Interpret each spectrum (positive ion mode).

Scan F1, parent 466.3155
76.0395, 100 C2H6NO2+; 76.0758, 57 C3H10NO+; 337.2522, 56 C24H33O+ (C2H11NO5 lost); 159.1167, 43 C12H15+; 430.3037, 38; 58.0656, 38 C3H8N+; 412.2924, 32; 95.0855, 31 C7H11+; 161.1347, 31; 319.2414, 30 C24H31+ (C2H13NO6 lost); 139.0504, 30; 81.0700, 28 C6H9+; 355.2635, 28 C24H35O2+ (C2H9NO4 lost); 107.0856, 28 C8H11+
Assignment: [M+H]+ of C26H43NO6; probably glycohyocholic acid, CC(CCC(=O)NCC(=O)O)C1CCC2C3C(O)C(O)C4CC(O)CCC4(C)C3CCC12C or a near isomer. A better scan would help confirm this. Confidence 0.78. RT = 218 s.
Possible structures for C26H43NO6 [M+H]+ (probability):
  0.24 glycohyocholic acid, CC(CCC(=O)NCC(=O)O)C1CCC2C3C(O)C(O)C4CC(O)CCC4(C)C3CCC12C
  0.03 CC(CCC(=O)NCC(=O)O)C1CCC2C3CC(O)C4(O)CC(O)CCC4(C)C3CCC12C
  0.03 CC(CCC(=O)NCC(=O)O)C1CCC2C3(O)CCC4CC(O)CCC4(C)C3CC(O)C12C
  0.70 other

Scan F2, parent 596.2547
462.2672, 100; 126.0220, 84 C2H8NO3S+; 337.2518, 74 C24H33O+; 319.2416, 38 C24H31+; 463.2704, 33; 209.1324, 30 C16H17+; 227.1431, 28 C16H19O+; 208.0638, 22 C7H14NO4S+; 338.2554, 21; 199.1484, 17 C15H19+; 159.1167, 16 C12H15+; 480.2781, 16; 213.1638, 15 C16H21+; 320.2452, 12
Assignment: Tentatively 3-Sulfocholyltaurine, CC(CCC(=O)NCCS(=O)(=O)O)C1CCC2C3C(O)CC4CC(OS(=O)(=O)O)CCC4(C)C3CC(O)C12C or a related isomer (C26H45NO10S2, [M+H]+). Confidence 0.52. RT = 222 s.
Possible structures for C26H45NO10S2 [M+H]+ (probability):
  0.40 3-Sulfocholyltaurine, CC(CCC(=O)NCCS(=O)(=O)O)C1CCC2C3C(O)CC4CC(OS(=O)(=O)O)CCC4(C)C3CC(O)C12C
  0.13 CC(CCC(=O)NCCS(=O)(=O)O)C1CCC2C3C(OS(=O)(=O)O)CC4CC(O)CCC4(C)C3CC(O)C12C
  0.06 CC(CCC(=O)NCCS(=O)(=O)O)C1CCC2C3C(OS(=O)(=O)O)C(O)C4CC(O)CCC4(C)C3CCC12C
  0.41 other

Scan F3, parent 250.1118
182.0497, 100 C6H8N5S+ (C5H8 lost); 250.1117, 50 C11H16N5S+ precursor; 194.0497, 15 C7H8N5S+ (C4H8 lost); 69.0701, 15 C5H9+ (C6H7N5S lost); 183.0529, 8; 204.1383, 6; 134.0463, 4; 184.0452, 3; 165.0229, 2
Assignment: [M+H]+ of C11H15N5S; best candidate, uncertain: N-(3-methylbut-2-enyl)-2-methylsulfanyl-7H-purin-6-amine, CSc1nc(NCC=C(C)C)c2[nH]cnc2n1. Class: Imidazopyrimidines. Confidence 0.69. RT = 222 s.
Possible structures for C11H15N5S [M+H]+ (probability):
  0.69 N-(3-methylbut-2-enyl)-2-methylsulfanyl-7H-purin-6-amine, CSc1nc(NCC=C(C)C)c2[nH]cnc2n1
  0.31 other

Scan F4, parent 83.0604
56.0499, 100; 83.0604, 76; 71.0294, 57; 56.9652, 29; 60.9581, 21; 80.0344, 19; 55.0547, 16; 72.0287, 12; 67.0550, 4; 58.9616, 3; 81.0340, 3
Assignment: The ion is C4H7N2+. A better scan would help confirm this. RT = 217 s

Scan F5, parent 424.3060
371.2579, 100 C24H35O3+ (2 H2O + NH3 lost); 353.2472, 73 C24H33O2+ (H9NO3 lost); 389.2684, 39 C24H37O4+ (H2O + NH3 lost); 372.2613, 28; 354.2505, 19; 325.2518, 16 C23H33O+ (CH9NO4 lost); 335.2364, 15 C24H31O+ (H11NO4 lost); 213.1638, 14 C16H21+; 227.1790, 13 C17H23+ (C7H19NO5 lost); 390.2719, 12; 145.1012, 11 C11H13+; 159.1167, 11 C12H15+; 199.1483, 10 C15H19+; 107.0855, 9 C8H11+
Assignment: [M+NH4]+ of C24H38O5; probably 3-alpha-7-beta-12-keto, CC(CCC(=O)O)C1CCC2C3C(O)CC4CC(O)CCC4(C)C3CC(=O)C12C or a near isomer. Class: Steroids and steroid derivatives. Confidence 0.85. RT = 220 s.
Possible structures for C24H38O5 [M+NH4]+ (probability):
  0.47 3-alpha-7-beta-12-keto, CC(CCC(=O)O)C1CCC2C3C(O)CC4CC(O)CCC4(C)C3CC(=O)C12C
  0.05 CC(CCC(=O)O)C1CCC2C3C(=O)C(O)C4CC(O)CCC4(C)C3CCC12C
  0.04 3alpha,12beta-Dihydroxy-11-oxo-5beta-cholan-24-oic Acid, CC(CCC(=O)O)C1CCC2C3CCC4CC(O)CCC4(C)C3C(=O)C(O)C12C
  0.03 CC(CCC(=O)O)C1CCC2C3OC(=O)CC4CC(O)CCC4(C)C3CCC12C
  0.03 CC(CCC(=O)O)C1CC(=O)C2C3CCC4CC(O)CCC4(C)C3CC(O)C12C
  0.38 other

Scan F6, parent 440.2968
131.0704, 100 C6H11O3+; 369.2423, 53 C24H33O3+ (H9NO3 lost); 59.0496, 52 C3H7O+; 351.2317, 37 C24H31O2+ (H11NO4 lost); 353.2470, 35; 371.2580, 33; 387.2531, 31 C24H35O4+ (2 H2O + NH3 lost); 95.0855, 19 C7H11+; 55.0547, 18 C4H7+; 117.0911, 17 C6H13O2+; 389.2690, 15; 333.2217, 14; 370.2458, 14; 77.0234, 12 C2H5O3+
Assignment: Ion C24H42NO6+, likely [M+NH4]+ of C24H38O6; structure open. A better scan would help confirm this. Confidence 0.72. RT = 218 s

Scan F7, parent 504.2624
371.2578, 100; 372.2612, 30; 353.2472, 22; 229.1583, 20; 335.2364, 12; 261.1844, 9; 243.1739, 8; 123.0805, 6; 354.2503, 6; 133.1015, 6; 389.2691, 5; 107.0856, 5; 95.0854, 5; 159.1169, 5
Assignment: The ion is C24H42NO8S+. RT = 217 s

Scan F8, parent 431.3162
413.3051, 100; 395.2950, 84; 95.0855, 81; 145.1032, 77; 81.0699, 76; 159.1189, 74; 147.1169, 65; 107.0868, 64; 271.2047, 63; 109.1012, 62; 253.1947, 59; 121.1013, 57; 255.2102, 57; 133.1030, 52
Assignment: Neutral losses: H2O to 413.3051, 2 H2O to 395.2950. Low-mass fragments fit 147.1169 C11H15+, 121.1013 C9H13+, 109.1012 C8H13+, 107.0868 C8H11+, 95.0855 C7H11+, 81.0699 C6H9+. Formula: undetermined. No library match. RT = 217 s

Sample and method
Organism or sample type: Mus musculus
Mass spectrometer: Q-Exactive
Preparation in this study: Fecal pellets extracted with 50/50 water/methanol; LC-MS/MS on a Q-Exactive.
Extract: 50/50 water/methanol
Material: feces
Medium: high-fat diet
Dose: 8 weeks
Cage: 3
Genotype: LDLR knockout
Setting: On counter
Treatment: room air control
Time: collection 15
Latitude and longitude as deposited: 32.84 N, 117.26 W
Dataset: Mouse Fecal Metabolites
Tags: Mouse, Fecal, Feces
